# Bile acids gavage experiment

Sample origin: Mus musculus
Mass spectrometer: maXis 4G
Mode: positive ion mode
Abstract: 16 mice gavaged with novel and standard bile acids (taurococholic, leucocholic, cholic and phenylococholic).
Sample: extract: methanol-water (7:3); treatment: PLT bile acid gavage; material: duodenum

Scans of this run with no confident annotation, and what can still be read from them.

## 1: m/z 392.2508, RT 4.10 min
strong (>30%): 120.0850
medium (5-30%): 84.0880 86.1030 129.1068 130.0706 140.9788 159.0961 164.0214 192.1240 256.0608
The ion is C21H34N3O4+. A better scan would help confirm this. Some main peaks are unassigned, so the spectrum may be mixed.

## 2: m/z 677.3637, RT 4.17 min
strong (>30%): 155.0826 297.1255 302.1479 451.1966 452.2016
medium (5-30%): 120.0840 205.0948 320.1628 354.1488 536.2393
Likely formula C33H52N6O7S ([M+H]+, ion C33H53N6O7S+). Class: Polypeptides. Estimated probability 0.88.

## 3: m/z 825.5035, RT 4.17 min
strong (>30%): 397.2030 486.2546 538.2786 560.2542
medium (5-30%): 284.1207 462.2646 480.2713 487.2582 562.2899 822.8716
Best ion formula, uncertain: C39H69N8O11+. A better scan would help confirm this. Estimated probability 0.75.

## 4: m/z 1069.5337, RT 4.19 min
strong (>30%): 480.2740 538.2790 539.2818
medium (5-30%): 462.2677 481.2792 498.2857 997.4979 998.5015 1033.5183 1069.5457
Mass differences fit 2 H2O to 1033.5183. Best ion formula, uncertain: C52H90KN2O14S2+. This ion alone may not settle the call.

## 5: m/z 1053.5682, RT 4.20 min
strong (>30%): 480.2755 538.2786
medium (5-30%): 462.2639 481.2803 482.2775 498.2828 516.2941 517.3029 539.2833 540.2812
The ion is C52H90N2NaO14S2+. Some main peaks are unassigned, so the spectrum may be mixed.

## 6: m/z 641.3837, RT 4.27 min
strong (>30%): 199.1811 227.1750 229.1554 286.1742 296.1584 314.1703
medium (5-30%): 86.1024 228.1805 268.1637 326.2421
Unassigned.

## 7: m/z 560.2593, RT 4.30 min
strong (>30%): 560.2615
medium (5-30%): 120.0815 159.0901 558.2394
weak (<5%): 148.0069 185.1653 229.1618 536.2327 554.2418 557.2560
Fragments with one fitting formula: 120.0815 C8H10N+. Commonly read as 120.0815 (phenylalanine immonium), though other structures fit.

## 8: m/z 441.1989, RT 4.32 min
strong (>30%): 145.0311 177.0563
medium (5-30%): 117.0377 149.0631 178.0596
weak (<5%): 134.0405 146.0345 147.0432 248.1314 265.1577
The ion is C24H29N2O6+. A better scan would help confirm this.

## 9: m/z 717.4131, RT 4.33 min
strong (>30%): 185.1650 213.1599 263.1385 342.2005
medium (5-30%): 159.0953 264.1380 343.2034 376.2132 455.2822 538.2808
Likely formula C36H56N6O9 ([M+H]+, ion C36H57N6O9+). Estimated probability 0.84.

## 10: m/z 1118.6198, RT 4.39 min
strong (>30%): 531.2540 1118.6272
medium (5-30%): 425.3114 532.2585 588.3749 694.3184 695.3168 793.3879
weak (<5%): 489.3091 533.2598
Best ion formula, uncertain: C56H84N11O13+. Some main peaks are unassigned, so the spectrum may be mixed.

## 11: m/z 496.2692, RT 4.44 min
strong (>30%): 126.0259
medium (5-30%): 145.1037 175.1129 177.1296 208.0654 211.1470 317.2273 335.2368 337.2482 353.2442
The ion is C26H42NO6S+. A better scan would help confirm this.

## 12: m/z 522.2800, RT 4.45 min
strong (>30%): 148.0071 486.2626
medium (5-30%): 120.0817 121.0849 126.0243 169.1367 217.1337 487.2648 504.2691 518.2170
Mass differences fit 2 H2O to 486.2626. The ion is C26H45NNaO6S+. A better scan would help confirm this.

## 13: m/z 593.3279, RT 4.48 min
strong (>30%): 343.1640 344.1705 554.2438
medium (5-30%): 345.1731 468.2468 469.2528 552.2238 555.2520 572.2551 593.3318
Likely formula C33H44N4O6 ([M+H]+, ion C33H45N4O6+).

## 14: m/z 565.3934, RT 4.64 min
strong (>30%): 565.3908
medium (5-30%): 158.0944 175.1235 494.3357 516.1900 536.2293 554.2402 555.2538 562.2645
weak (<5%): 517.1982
No confident match or formula.

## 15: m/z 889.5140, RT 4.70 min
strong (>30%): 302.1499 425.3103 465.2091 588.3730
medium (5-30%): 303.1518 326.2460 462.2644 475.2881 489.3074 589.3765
[M+H]+ of C47H68N8O9; a weak lead is CC(C)CC(N)C(=O)NC(CC(C)C)C(=O)NC(C(=O)NC(C(=O)NC(Cc1ccc(O)cc1)C(=O)N1CCCC1C(=O)NC(Cc1c[nH]c2ccccc12)C(=O)O)C(C)C)C(C)C or something close to it. Class: Polypeptides. Estimated probability 0.65.
Candidates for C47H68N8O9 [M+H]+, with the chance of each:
65% CC(C)CC(N)C(=O)NC(CC(C)C)C(=O)NC(C(=O)NC(C(=O)NC(Cc1ccc(O)cc1)C(=O)N1CCCC1C(=O)NC(Cc1c[nH]c2ccccc12)C(=O)O)C(C)C)C(C)C
35% none of these

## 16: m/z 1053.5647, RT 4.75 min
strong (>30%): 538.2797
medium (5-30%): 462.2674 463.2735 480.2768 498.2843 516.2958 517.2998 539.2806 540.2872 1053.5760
The ion is C52H90N2NaO14S2+. Some main peaks are unassigned, so the spectrum may be mixed.

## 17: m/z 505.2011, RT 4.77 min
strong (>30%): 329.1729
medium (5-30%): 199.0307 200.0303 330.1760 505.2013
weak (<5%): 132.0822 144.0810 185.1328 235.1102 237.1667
Mass differences fit C6H8O6 to 329.1729. Best ion formula, uncertain: C24H34NaO10+. A better scan would help confirm this. Estimated probability 0.87.

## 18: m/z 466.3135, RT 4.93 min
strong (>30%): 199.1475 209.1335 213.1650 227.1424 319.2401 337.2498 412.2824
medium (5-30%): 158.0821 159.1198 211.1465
The ion is C26H44NO6+.

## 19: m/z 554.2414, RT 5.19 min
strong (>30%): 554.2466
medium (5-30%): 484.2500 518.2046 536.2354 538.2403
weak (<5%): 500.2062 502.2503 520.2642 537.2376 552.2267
Mass differences fit H2O to 536.2354.

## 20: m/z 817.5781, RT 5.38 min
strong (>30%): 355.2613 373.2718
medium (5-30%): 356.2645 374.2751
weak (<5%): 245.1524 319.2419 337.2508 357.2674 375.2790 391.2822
The ion is C48H81O10+. A better scan would help confirm this.

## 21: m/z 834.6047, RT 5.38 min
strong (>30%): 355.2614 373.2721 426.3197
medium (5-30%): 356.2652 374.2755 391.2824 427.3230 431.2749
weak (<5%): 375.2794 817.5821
The ion is C48H84NO10+.

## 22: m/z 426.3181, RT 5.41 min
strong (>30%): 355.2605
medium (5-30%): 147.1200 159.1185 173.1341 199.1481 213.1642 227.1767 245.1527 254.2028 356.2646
The ion is C24H44NO5+. A better scan would help confirm this.

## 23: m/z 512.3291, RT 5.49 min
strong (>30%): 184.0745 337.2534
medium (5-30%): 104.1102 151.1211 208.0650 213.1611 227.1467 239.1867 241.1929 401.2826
Best ion formula, uncertain: C24H51NO8P+. A better scan would help confirm this. Estimated probability 0.78.

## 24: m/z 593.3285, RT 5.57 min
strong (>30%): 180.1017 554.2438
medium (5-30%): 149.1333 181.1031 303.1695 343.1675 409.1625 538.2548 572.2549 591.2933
Likely formula C33H44N4O6 ([M+H]+, ion C33H45N4O6+). Class: Tetrapyrroles and derivatives. Estimated probability 0.89.
Candidates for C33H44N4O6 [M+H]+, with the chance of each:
47% Urobilinogen, CCC1=C(C)C(Cc2[nH]c(Cc3[nH]c(CC4NC(=O)C(C)=C4CC)c(C)c3CCC(=O)O)c(CCC(=O)O)c2C)NC1=O
4% CCC1=C(C)C(Cc2[nH]c(Cc3[nH]c(CC4NC(=O)C(CC)=C4C)c(C)c3CCC(=O)O)c(CCC(=O)O)c2C)NC1=O
3% CCC1=C(C)C(Cc2[nH]c(Cc3[nH]c(C=C4NC(=O)C(C)C4CC)c(C)c3CCC(=O)O)c(CCC(=O)O)c2C)NC1=O
46% none of these

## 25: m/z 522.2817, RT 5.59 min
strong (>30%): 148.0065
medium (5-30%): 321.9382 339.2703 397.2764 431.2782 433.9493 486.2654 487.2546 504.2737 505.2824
Mass differences fit 2 H2O to 486.2654. Likely formula C26H45NO6S ([M+Na]+, ion C26H45NNaO6S+). Class: Steroids and steroid derivatives. Estimated probability 0.84.
Candidates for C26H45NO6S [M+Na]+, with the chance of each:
12% Taurodeoxycholic acid, CC(CCC(=O)NCCS(=O)(=O)O)C1CCC2C3CCC4CC(O)CCC4(C)C3CC(O)C12C
5% Taurochenodeoxycholic acid, CC(CCC(=O)NCCS(=O)(=O)O)C1CCC2C3C(O)CC4CC(O)CCC4(C)C3CCC12C
83% none of these

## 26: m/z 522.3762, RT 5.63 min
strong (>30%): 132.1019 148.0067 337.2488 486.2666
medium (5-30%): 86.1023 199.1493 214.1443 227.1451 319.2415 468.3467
The ion is C30H52NO6+. Some main peaks are unassigned, so the spectrum may be mixed.

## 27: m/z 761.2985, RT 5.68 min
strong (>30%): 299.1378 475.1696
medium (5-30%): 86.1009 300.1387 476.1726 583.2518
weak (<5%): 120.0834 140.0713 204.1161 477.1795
Best ion formula, uncertain: C39H45N4O12+. Estimated probability 0.69.
Candidates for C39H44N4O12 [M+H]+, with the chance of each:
30% Bilirubin glucuronide, C=CC1=C(C)C(=Cc2[nH]c(Cc3[nH]c(C=C4NC(=O)C(C)=C4C=C)c(C)c3CCC(=O)O)c(CCC(=O)OC3OC(C(=O)O)C(O)C(O)C3O)c2C)NC1=O
12% mono(glucosyluronic acid)bilirubin, C=CC1=C(C)C(=Cc2[nH]c(Cc3[nH]c(C=C4NC(=O)C(C)=C4C=C)c(C)c3CCC(=O)OC3OC(C(=O)O)C(O)C(O)C3O)c(CCC(=O)O)c2C)NC1=O
8% C=CC1=C(C)C(=Cc2[nH]c(Cc3[nH]c(C=C4NC(=O)C(C)=C4C=C)c(C)c3CCC(=O)O)c(CCC(=O)OC3C(O)OC(C(=O)O)C(O)C3O)c2C)NC1=O
50% none of these

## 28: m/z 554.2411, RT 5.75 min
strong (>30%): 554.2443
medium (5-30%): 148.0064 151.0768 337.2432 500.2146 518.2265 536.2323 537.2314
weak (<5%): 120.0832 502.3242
Mass differences fit 3 H2O to 500.2146.

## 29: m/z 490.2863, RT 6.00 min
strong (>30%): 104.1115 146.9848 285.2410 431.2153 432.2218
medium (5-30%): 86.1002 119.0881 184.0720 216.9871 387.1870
Mass differences fit C3H9N to 431.2153. The ion is C22H46NNaO7P+. A better scan would help confirm this.

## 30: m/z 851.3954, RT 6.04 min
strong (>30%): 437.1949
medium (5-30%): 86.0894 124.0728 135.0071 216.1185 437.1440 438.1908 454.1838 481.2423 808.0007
Best ion formula, uncertain: C48H60NaO12+. Estimated probability 0.79.

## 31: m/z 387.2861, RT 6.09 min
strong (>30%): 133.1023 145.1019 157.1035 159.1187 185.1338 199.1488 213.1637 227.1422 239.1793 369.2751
The ion is C25H39O3+. This ion alone may not settle the call.

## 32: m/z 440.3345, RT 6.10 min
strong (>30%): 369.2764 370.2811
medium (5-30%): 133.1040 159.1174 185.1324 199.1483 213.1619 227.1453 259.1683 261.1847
The ion is C25H46NO5+. A better scan would help confirm this.

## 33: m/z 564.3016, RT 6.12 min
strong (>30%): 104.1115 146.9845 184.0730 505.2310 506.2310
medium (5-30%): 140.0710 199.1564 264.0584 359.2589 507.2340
Mass differences fit C3H9N to 505.2310. A weak lead: LPC 20:5 or its isomer PC O-20:5, C28H48NO7P, [M+Na]+. Estimated probability 0.57.

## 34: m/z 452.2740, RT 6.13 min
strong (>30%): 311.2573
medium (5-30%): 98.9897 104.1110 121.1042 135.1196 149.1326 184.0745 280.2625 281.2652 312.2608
Mass differences fit C2H8NO4P to 311.2573. The ion is C21H43NO7P+. Class: Glycerophospholipids. A better scan would help confirm this. Estimated probability 0.96.
